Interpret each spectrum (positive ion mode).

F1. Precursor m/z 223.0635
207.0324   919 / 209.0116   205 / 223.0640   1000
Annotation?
Likely siloxane background ion. RT = 5.2 min

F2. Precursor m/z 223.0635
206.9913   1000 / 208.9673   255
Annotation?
Likely siloxane background ion. This scan alone may not settle the call. RT = 5.2 min

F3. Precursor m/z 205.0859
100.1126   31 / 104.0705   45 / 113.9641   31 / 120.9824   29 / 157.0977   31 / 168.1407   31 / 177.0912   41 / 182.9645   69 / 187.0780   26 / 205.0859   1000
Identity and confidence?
Ion formula probably C12H13O3+. This scan alone may not settle the call. RT = 5.0 min

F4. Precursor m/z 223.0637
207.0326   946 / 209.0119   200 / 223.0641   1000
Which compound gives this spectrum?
Likely siloxane background ion. RT = 5.0 min

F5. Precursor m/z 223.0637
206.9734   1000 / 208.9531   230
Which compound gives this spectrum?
Likely siloxane background ion. This scan alone may not settle the call. RT = 5.0 min

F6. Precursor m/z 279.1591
149.0233   1000 <C8H5O3+ loss of C8H18O> / 211.9127   47 / 229.9237   607 / 239.9017   87 / 239.9216   231 / 249.9034   79
What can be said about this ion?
[M+H]+ of C16H22O4; probably Dibutyl phthalate, CCCCOC(=O)c1ccccc1C(=O)OCCCC or a near isomer. RT = 5.0 min.
Ranked candidates for C16H22O4 [M+H]+: Dibutyl phthalate, CCCCOC(=O)c1ccccc1C(=O)OCCCC (71%); not listed (29%)

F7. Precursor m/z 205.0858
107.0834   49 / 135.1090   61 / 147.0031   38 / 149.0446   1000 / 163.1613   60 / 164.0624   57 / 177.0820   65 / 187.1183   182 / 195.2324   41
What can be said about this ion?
Likely siloxane background ion. This scan alone may not settle the call. RT = 4.9 min

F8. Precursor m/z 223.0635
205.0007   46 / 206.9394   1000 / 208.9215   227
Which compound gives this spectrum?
Likely siloxane background ion. This scan alone may not settle the call. RT = 4.9 min

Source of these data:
MS platform: LTQ Velos ETD
Sample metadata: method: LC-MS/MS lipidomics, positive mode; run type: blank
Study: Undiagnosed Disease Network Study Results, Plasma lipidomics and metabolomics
